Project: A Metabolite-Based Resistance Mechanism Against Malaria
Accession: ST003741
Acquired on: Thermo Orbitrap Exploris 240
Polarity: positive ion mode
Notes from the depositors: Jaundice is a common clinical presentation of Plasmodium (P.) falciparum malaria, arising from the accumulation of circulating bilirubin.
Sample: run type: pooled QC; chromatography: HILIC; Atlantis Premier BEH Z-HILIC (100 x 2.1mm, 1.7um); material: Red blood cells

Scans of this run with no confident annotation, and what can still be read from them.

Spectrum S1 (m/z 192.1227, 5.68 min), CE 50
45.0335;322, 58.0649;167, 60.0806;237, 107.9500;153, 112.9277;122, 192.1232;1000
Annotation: C8H18NO4+; most likely C8H17NO4 as [M+H]+. No structure assigned. Confidence 0.72.
Annotated peaks: 192.1232 precursor; 60.0806 C3H10N+; 58.0649 C3H8N+; 45.0335 C2H5O+

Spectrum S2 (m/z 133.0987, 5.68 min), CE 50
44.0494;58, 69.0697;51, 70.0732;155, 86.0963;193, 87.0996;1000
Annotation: Fragments with one fitting formula: 86.0963 C5H12N+, 69.0697 C5H9+, 44.0494 C2H6N+. Often a marker: 86.0963 (leucine or isoleucine immonium); isomers are possible. No confident formula. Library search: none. The spectrum may be mixed.

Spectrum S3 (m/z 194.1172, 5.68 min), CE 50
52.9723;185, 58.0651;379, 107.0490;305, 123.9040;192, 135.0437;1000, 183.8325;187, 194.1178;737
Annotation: Mass differences fit C3H9N to 135.0437. Fragments with one fitting formula: 107.0490 C7H7O+, 58.0651 C3H8N+. No confident formula. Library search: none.

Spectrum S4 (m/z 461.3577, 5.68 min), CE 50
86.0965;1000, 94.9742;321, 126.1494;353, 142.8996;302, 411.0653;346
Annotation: Best ion formula, uncertain: C24H49N2O6+. Much of the strong signal is not assigned to this ion.

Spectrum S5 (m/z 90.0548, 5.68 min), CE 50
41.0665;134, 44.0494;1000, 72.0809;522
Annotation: C3H8NO2+; most likely C3H7NO2 as [M+H]+. No structure assigned. Confidence 0.83.
Chance of each structure for C3H7NO2 [M+H]+: Alanine, CC(N)C(=O)O: 0.14; Sarcosine, CNCC(=O)O: 0.04; beta-Alanine, NCCC(=O)O: 0.03; other: 0.79
Annotated peaks: 44.0494 C2H6N+ loss of CH2O2

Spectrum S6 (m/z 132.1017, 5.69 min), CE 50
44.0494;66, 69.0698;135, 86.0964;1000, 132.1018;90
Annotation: [M+H]+ of C6H13NO2; probably Leucine, CC(C)CC(N)C(=O)O or a near isomer. Confidence 0.82.
Chance of each structure for C6H13NO2 [M+H]+: Leucine, CC(C)CC(N)C(=O)O: 0.82; other: 0.18
Annotated peaks: 132.1018 precursor; 86.0964 C5H12N+ loss of CH2O2; 69.0698 C5H9+ loss of CH5NO2; 44.0494 C2H6N+ loss of C4H8O2

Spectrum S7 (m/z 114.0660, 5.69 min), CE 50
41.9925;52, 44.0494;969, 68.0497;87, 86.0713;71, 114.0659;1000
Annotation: [M+H]+ of C4H7N3O, probably Creatinine, CN1CC(=O)NC1=N. Confidence 0.85.
Chance of each structure for C4H7N3O [M+H]+: Creatinine, CN1CC(=O)NC1=N: 0.85; other: 0.15
Annotated peaks: 114.0659 precursor; 86.0713 C3H8N3+ loss of CO; 44.0494 C2H6N+ loss of C2H2N2O

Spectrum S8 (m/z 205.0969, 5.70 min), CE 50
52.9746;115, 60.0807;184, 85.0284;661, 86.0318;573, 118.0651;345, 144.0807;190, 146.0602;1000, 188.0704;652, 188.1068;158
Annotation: [M+H]+ of C11H12N2O2, probably Tryptophan, NC(Cc1c[nH]c2ccccc12)C(=O)O. Confidence 0.88.
Chance of each structure for C11H12N2O2 [M+H]+: Tryptophan, NC(Cc1c[nH]c2ccccc12)C(=O)O: 0.88; other: 0.12
Annotated peaks: 188.0704 C11H10NO2+ loss of NH3; 146.0602 C9H8NO+ loss of C2H5NO; 144.0807 C10H10N+ loss of CH3NO2; 118.0651 C8H8N+ loss of C3H5NO2; 85.0284 C4H5O2+

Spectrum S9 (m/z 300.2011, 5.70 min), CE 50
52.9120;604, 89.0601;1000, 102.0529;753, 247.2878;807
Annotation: Ion formula C12H30NO7+; adduct and structure open. A better scan would help confirm this.

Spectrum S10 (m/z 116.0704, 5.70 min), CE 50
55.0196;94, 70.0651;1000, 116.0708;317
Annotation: C5H10NO2+; most likely C5H9NO2 as [M+H]+. No structure assigned. Confidence 0.75.
Chance of each structure for C5H9NO2 [M+H]+: Proline, O=C(O)C1CCCN1: 0.08; 2-imino-3-methylbutanoic acid, CC(C)C(=N)C(=O)O: 0.07; Allylglycine, C=CCC(N)C(=O)O: 0.05; other: 0.80
Annotated peaks: 116.0708 precursor; 70.0651 C4H8N+ loss of CH2O2

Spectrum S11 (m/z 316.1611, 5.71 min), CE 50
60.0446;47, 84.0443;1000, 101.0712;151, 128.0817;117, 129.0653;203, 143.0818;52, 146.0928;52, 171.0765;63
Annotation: [M+H]+ of C12H21N5O5; probably N2-Acetyl-glutaminyl-glutamamide, CC(=O)NC(CCC(N)=O)C(=O)NC(CCC(N)=O)C(N)=O or a near isomer. Confidence 0.78.
Chance of each structure for C12H21N5O5 [M+H]+: N2-Acetyl-glutaminyl-glutamamide, CC(=O)NC(CCC(N)=O)C(=O)NC(CCC(N)=O)C(N)=O: 0.78; other: 0.22
Annotated peaks: 171.0765 C7H11N2O3+; 146.0928 C5H12N3O2+; 143.0818 C6H11N2O2+; 129.0653 C5H9N2O2+; 128.0817 C5H10N3O+; 101.0712 C4H9N2O+; 84.0443 C4H6NO+; 60.0446 C2H6NO+

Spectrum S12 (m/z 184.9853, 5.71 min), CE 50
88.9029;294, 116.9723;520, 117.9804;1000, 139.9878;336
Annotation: Likely inorganic or metal-containing ion. Confidence 0.65.

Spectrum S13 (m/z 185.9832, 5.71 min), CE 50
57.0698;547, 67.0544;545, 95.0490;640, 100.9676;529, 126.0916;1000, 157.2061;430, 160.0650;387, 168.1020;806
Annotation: Likely inorganic or metal-containing ion. A better scan would help confirm this. Confidence 0.78. The spectrum may be mixed.

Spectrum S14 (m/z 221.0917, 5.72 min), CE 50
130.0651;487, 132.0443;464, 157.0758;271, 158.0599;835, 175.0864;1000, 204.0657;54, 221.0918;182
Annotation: Tentatively Oxindolylalanine, NC(CC1C(=O)Nc2ccccc21)C(=O)O (C11H12N2O3, [M+H]+). Confidence 0.64.
Chance of each structure for C11H12N2O3 [M+H]+: Oxindolylalanine, NC(CC1C(=O)Nc2ccccc21)C(=O)O: 0.64; O=C(O)C1CC2c3ccccc3NOC2N1: 0.04; 2-(3-amino-2-oxo-3,4-dihydro-1H-quinolin-4-yl)acetic acid, NC1C(=O)Nc2ccccc2C1CC(=O)O: 0.04; O=C(O)C1CC2(O)c3ccccc3NC2N1: 0.03; other: 0.25
Annotated peaks: 221.0918 precursor; 204.0657 C11H10NO3+ loss of NH3; 175.0864 C10H11N2O+ loss of CH2O2; 158.0599 C10H8NO+ loss of CH5NO2; 157.0758 C10H9N2+ loss of CH2O2 + H2O; 132.0443 C8H6NO+ loss of C3H7NO2; 130.0651 C9H8N+ loss of C2H5NO3

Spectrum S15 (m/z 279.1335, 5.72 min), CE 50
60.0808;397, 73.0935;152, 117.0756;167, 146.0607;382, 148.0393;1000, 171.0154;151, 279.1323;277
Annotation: Best ion formula, uncertain: C14H19N2O4+. A better scan would help confirm this. Confidence 0.81.
Annotated peaks: 279.1323 precursor; 148.0393 C8H6NO2+; 146.0607 C9H8NO+; 60.0808 C3H10N+
